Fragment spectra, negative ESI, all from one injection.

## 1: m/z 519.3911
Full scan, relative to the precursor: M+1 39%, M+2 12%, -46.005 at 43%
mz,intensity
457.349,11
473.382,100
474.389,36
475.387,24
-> Composition C28H55O8-; not identified further. This scan alone may not settle the call. RT 587 s.

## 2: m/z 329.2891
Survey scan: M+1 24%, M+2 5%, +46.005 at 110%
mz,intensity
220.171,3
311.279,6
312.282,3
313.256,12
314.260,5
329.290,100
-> Best ion formula, uncertain: C20H41OS-. This scan alone may not settle the call. RT 588 s.
Assigned peaks: 329.290 C20H41OS- (precursor); 313.256 C19H37OS-; 311.279 C20H39S-

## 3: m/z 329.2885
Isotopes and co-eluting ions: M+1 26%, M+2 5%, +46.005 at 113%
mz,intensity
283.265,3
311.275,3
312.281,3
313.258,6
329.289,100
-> Best ion formula, uncertain: C20H41OS-. This scan alone may not settle the call. RT 590 s.

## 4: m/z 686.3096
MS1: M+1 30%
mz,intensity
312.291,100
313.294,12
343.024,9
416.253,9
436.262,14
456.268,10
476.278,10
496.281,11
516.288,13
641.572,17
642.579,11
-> Tentative formulas, best first: C38H44N3O9- (75% of fragment height). RT 593 s.

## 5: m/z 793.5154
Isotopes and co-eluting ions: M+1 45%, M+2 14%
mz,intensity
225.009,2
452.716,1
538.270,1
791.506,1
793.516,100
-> Best ion formula, uncertain: C41H77O12S-. This scan alone may not settle the call. RT 598 s.

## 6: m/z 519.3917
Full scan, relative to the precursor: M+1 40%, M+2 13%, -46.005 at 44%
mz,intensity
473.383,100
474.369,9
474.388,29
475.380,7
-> Composition C28H55O8-; not identified further. This scan alone may not settle the call. RT 600 s.
Assigned peaks: 473.383 C27H53O6-

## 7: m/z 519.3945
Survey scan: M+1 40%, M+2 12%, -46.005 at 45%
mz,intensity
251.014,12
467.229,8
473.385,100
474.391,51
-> Best ion formula, uncertain: C34H51N2O2-. This scan alone may not settle the call. RT 602 s.

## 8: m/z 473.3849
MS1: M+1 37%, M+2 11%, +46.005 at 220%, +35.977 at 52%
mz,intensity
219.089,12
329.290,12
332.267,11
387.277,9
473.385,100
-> Best ion formula, uncertain: C27H53O6-. Another ion of the same compound would help confirm this. RT 604 s.

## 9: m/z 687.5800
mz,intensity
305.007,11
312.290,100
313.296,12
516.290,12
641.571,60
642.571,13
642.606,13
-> Best ion formula, uncertain: C40H79O8-. This scan alone may not settle the call. Much of the strong signal is not assigned to this ion. The spectrum may be mixed. RT 604 s.

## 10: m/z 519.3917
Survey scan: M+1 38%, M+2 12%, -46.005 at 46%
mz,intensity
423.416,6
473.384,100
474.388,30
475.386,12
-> Composition C28H55O8-; not identified further. This scan alone may not settle the call. RT 605 s.
Assigned peaks: 473.384 C27H53O6-

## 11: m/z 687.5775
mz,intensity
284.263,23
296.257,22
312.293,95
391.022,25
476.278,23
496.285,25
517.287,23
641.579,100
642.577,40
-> Best ion formula, uncertain: C40H79O8-. This scan alone may not settle the call. Much of the strong signal is not assigned to this ion. The spectrum may be mixed. RT 606 s.

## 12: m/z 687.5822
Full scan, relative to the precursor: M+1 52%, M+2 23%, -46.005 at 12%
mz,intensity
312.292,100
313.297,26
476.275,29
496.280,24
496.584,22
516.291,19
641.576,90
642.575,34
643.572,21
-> Best ion formula, uncertain: C40H79O8-. This scan alone may not settle the call. Much of the strong signal is not assigned to this ion. RT 607 s.

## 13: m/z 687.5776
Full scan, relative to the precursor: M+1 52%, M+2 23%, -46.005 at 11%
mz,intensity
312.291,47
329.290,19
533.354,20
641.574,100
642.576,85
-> Best ion formula, uncertain: C40H79O8-. This scan alone may not settle the call. RT 609 s.

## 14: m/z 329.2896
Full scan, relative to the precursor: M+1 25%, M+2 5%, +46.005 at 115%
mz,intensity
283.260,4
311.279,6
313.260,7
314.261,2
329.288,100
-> Best ion formula, uncertain: C20H41OS-. This scan alone may not settle the call. RT 609 s.

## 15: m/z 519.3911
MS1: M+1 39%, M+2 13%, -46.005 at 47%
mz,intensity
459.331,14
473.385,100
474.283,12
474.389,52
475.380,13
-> Composition C28H55O8-; not identified further. This scan alone may not settle the call. RT 611 s.
Assigned peaks: 473.385 C27H53O6-; 459.331 C25H47O7-

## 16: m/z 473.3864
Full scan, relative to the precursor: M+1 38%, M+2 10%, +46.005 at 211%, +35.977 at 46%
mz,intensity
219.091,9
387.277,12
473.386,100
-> Best ion formula, uncertain: C27H53O6-. Another ion of the same compound would help confirm this. RT 611 s.

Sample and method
Source: Asparagopsis taxiformis
Instrument: Bruker timsTOF
Sample: sampling year: 2023; material: gametophyte thalli; time: Spring; chromatography: Reversed phase; Phenomenex Kinetex C18 (50 x 2.1mm,1.7um); fractiontype: I'; site: Bat galim
Title: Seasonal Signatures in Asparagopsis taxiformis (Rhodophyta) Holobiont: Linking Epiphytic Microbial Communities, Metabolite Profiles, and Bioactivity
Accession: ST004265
